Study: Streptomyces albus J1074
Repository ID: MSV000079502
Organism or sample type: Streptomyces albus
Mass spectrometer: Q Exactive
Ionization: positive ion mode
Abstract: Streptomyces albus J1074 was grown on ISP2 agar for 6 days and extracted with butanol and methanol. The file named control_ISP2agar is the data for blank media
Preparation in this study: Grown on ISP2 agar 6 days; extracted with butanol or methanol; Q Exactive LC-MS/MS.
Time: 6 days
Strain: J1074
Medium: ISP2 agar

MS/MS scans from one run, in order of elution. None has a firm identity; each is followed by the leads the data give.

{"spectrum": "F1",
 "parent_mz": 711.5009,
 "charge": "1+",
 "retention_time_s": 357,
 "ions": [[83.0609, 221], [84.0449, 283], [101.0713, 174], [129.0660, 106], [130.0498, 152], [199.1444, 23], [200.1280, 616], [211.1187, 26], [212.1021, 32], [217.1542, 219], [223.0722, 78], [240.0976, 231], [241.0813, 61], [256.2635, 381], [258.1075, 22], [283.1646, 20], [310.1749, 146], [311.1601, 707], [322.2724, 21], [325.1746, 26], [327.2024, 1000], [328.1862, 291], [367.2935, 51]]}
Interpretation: Low-mass fragments fit 130.0498 C5H8NO3+, 129.0660 C5H9N2O2+, 101.0713 C4H9N2O+, 84.0449 C4H6NO+, 83.0609 C4H7N2+. Possible markers: 84.0449 (glutamate or glutamine fragment). No confident formula. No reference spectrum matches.

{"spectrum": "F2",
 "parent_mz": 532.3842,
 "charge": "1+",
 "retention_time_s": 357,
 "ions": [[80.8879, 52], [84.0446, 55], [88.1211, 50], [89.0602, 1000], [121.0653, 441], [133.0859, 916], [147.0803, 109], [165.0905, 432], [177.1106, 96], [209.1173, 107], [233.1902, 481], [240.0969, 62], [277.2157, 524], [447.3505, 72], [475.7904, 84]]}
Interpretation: [M+NH4]+ of C28H50O8, probably CC(C)(C)CC(C)(C)c1ccc(OCCOCCOCCOCCOCCOCCOCCO)cc1. Class: Benzene and substituted derivatives.
Structure candidates for C28H50O8 [M+NH4]+, most likely first: CC(C)(C)CC(C)(C)c1ccc(OCCOCCOCCOCCOCCOCCOCCO)cc1, p=0.76; not listed, p=0.24
Peak formulas, by exact mass: 233.1902: C16H25O+ from *CCOc1ccc(C(C)(C)CC(C)(C)C)cc1; 209.1173: C12H17O3+; 165.0905: C10H13O2+; 147.0803: C10H11O+; 121.0653: C8H9O+

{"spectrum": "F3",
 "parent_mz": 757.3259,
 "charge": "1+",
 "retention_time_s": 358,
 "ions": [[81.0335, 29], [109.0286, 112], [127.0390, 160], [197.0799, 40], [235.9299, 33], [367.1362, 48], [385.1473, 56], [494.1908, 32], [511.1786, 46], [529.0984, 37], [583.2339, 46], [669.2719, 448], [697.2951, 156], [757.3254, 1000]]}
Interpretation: Low-mass fragments fit 127.0390 C6H7O3+, 109.0286 C6H5O2+, 81.0335 C5H5O+. No confident formula. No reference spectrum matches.

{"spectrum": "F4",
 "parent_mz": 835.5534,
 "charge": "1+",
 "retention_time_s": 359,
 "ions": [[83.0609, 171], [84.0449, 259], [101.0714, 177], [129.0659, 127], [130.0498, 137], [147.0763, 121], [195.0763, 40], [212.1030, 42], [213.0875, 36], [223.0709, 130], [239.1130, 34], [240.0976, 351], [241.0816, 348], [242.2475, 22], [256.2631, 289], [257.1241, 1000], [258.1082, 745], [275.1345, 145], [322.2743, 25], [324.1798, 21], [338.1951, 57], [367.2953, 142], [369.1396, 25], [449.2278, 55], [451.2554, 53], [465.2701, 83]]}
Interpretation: Low-mass fragments fit 147.0763 C5H11N2O3+, 130.0498 C5H8NO3+, 129.0659 C5H9N2O2+, 101.0714 C4H9N2O+, 84.0449 C4H6NO+, 83.0609 C4H7N2+. Possible markers: 84.0449 (glutamate or glutamine fragment). No confident formula. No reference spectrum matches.

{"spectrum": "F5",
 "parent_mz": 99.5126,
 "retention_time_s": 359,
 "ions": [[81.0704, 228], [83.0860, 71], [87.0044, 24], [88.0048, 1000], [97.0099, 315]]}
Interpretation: No confident formula. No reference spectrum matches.

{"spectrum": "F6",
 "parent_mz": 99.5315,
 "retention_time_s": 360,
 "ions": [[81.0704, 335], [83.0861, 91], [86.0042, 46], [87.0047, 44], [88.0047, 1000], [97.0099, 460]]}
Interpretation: No confident formula. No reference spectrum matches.

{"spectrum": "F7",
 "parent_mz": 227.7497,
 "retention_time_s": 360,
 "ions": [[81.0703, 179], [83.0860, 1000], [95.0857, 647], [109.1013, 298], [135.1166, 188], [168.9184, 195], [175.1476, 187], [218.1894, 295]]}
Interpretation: No confident formula. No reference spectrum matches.

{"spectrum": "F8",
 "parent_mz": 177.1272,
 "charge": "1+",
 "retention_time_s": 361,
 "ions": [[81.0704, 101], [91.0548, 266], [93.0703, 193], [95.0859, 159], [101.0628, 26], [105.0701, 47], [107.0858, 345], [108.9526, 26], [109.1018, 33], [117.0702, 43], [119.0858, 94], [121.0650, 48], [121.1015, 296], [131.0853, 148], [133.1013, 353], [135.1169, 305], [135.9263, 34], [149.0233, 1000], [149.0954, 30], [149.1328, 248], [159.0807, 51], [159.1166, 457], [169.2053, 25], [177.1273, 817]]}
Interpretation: The ion is C12H17O+.
Peak formulas, by exact mass: 177.1273: precursor; 159.1166: C12H15+; 149.1328: C11H17+; 135.1169: C10H15+; 133.1013: C10H13+; 131.0853: C10H11+; 121.1015: C9H13+; 121.0650: C8H9O+; 119.0858: C9H11+; 117.0702: C9H9+; 107.0858: C8H11+; 105.0701: C8H9+; 95.0859: C7H11+; 93.0703: C7H9+; 91.0548: C7H7+; 81.0704: C6H9+

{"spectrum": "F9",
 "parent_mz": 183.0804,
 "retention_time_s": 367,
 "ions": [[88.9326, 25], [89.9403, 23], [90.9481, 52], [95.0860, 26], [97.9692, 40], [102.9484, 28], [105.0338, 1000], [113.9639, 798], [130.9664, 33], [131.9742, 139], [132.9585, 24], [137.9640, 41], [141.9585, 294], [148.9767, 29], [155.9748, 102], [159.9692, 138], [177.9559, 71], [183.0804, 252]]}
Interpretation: [M+H]+ of C13H10O, probably Benzophenone, O=C(c1ccccc1)c1ccccc1. Some main peaks are unassigned, so the spectrum may be mixed.

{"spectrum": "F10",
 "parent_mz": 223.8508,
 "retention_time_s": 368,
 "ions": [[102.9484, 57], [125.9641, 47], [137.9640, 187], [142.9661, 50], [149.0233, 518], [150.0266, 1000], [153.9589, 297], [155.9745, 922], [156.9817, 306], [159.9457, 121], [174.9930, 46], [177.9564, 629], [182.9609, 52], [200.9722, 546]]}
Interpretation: Reads as inorganic or metal-containing ion.

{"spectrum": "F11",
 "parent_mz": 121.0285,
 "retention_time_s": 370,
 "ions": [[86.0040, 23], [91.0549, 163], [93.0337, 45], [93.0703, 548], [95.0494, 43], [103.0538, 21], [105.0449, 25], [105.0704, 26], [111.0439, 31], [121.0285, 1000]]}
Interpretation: The ion is C7H5O2+.

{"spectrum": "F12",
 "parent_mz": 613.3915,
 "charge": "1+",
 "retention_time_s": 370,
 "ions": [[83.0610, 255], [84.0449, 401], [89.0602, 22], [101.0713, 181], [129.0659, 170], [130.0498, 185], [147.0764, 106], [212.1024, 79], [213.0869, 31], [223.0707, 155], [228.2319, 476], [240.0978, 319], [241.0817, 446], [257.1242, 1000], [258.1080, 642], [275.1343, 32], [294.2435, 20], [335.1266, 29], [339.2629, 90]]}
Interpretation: Low-mass fragments fit 147.0764 C5H11N2O3+, 130.0498 C5H8NO3+, 129.0659 C5H9N2O2+, 101.0713 C4H9N2O+, 84.0449 C4H6NO+, 83.0610 C4H7N2+. Possible markers: 84.0449 (glutamate or glutamine fragment). Tentative formulas, best first: C29H53N6O8+, score 0.22. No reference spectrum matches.

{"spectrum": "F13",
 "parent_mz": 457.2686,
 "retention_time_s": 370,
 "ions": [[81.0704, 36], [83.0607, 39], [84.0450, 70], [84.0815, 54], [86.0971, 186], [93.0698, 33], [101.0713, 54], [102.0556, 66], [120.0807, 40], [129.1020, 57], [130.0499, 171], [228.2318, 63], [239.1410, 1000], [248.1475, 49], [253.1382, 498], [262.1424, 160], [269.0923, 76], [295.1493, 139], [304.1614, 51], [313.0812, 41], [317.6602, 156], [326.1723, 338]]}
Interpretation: Low-mass fragments fit 130.0499 C5H8NO3+, 102.0556 C4H8NO2+, 101.0713 C4H9N2O+, 86.0971 C5H12N+, 84.0815 C5H10N+, 84.0450 C4H6NO+. Possible markers: 86.0971 (leucine or isoleucine immonium). No confident formula. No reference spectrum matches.

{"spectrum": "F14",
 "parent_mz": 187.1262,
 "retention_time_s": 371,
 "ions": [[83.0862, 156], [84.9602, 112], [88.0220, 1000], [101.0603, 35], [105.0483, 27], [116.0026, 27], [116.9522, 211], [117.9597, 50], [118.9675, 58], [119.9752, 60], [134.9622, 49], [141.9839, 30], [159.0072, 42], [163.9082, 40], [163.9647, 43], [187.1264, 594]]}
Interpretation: [M+H]+ of C9H18N2S; a weak lead is 3-cyclohexyl-1,1-dimethylthiourea, CN(C)C(=S)NC1CCCCC1 or something close to it.
Structure candidates for C9H18N2S [M+H]+, most likely first: 3-cyclohexyl-1,1-dimethylthiourea, CN(C)C(=S)NC1CCCCC1, p=0.39; not listed, p=0.61
Peak formulas, by exact mass: 187.1264: precursor; 88.0220: C3H6NS+; 83.0862: C6H11+

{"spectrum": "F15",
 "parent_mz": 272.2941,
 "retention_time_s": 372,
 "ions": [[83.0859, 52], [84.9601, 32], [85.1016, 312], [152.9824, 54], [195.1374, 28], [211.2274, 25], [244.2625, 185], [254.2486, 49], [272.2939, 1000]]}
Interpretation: Mass differences fit C2H4 to 244.2625. Low-mass fragments fit 85.1016 C6H13+. No confident formula. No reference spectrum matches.

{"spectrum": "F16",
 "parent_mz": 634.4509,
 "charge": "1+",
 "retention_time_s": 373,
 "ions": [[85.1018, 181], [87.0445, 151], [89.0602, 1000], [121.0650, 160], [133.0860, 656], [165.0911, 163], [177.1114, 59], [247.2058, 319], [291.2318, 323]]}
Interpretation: Tentatively Nonoxynol-9, CCCCCCCCCc1ccc(OCCOCCOCCOCCOCCOCCOCCOCCOCCO)cc1 (C33H60O10, [M+NH4]+).
Structure candidates for C33H60O10 [M+NH4]+, most likely first: Nonoxynol-9, CCCCCCCCCc1ccc(OCCOCCOCCOCCOCCOCCOCCOCCOCCO)cc1, p=0.52; CCCCCCC(C)(C)c1ccc(OCCOCCOCCOCCOCCOCCOCCOCCOCCO)cc1, p=0.08; CCC(C)CC(C)(CC)c1ccc(OCCOCCOCCOCCOCCOCCOCCOCCOCCO)cc1, p=0.06; CCC(C)CCC(CC)c1ccc(OCCOCCOCCOCCOCCOCCOCCOCCOCCO)cc1, p=0.06; not listed, p=0.28
Peak formulas, by exact mass: 291.2318: C19H31O2+; 247.2058: C17H27O+; 165.0911: C10H13O2+; 133.0860: C6H13O3+; 121.0650: C8H9O+; 89.0602: C4H9O2+; 87.0445: C4H7O2+; 85.1018: C6H13+

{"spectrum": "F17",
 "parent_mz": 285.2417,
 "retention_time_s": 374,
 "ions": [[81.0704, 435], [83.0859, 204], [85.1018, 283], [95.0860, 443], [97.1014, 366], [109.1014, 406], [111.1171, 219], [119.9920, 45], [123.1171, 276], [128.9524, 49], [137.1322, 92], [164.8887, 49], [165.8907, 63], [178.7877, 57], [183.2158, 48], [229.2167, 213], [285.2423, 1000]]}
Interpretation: Tentatively the lipid MG 14:0 (C17H34O4, [M+H-H2O]+).
Peak formulas, by exact mass: 285.2423: precursor; 229.2167: C14H29O2+; 137.1322: C10H17+; 123.1171: C9H15+; 111.1171: C8H15+; 109.1014: C8H13+; 97.1014: C7H13+; 95.0860: C7H11+; 85.1018: C6H13+; 83.0859: C6H11+; 81.0704: C6H9+

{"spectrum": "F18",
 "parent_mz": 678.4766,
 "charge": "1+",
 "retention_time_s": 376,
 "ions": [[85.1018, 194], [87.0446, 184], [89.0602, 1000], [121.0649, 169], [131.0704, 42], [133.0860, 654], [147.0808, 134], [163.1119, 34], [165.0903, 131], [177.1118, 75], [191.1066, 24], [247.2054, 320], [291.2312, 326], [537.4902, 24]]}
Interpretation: [M+NH4]+ of C35H64O11; a weak lead is CCCCCCCCCc1ccc(OCCOCCOCCOCCOCCOCCOCCOCCOCCOCCO)cc1 or something close to it. Class: Phenol ethers.
Structure candidates for C35H64O11 [M+NH4]+, most likely first: CCCCCCCCCc1ccc(OCCOCCOCCOCCOCCOCCOCCOCCOCCOCCO)cc1, p=0.18; CCCCCCC(C)(C)c1ccc(OCCOCCOCCOCCOCCOCCOCCOCCOCCOCCO)cc1, p=0.14; CC(C)CC(C)CC(C)c1ccc(OCCOCCOCCOCCOCCOCCOCCOCCOCCOCCO)cc1, p=0.06; not listed, p=0.62
Peak formulas, by exact mass: 247.2054: C17H27O+; 177.1118: C8H17O4+; 165.0903: C10H13O2+; 147.0808: C10H11O+; 133.0860: C6H13O3+; 131.0704: C6H11O3+; 121.0649: C8H9O+; 89.0602: C4H9O2+; 87.0446: C4H7O2+; 85.1018: C6H13+

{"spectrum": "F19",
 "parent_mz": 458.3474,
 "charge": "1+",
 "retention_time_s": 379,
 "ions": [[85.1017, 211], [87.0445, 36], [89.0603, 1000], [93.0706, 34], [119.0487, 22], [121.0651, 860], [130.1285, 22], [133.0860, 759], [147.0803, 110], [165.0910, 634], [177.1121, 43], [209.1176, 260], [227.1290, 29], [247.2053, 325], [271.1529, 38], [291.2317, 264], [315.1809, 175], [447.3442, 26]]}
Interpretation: [M+NH4]+ of C25H44O6; a weak lead is CCCCCCCCCc1ccc(OCCOCCOCCOCCOCCO)cc1 or something close to it.
Structure candidates for C25H44O6 [M+NH4]+, most likely first: CCCCCCC(C)(C)c1ccc(OCCOCCOCCOCCOCCO)cc1, p=0.28; CCCCCCCCCc1ccc(OCCOCCOCCOCCOCCO)cc1, p=0.14; not listed, p=0.58
Peak formulas, by exact mass: 315.1809: C16H27O6+; 247.2053: C17H27O+; 209.1176: C12H17O3+; 165.0910: C10H13O2+; 147.0803: C10H11O+; 121.0651: C8H9O+; 85.1017: C6H13+
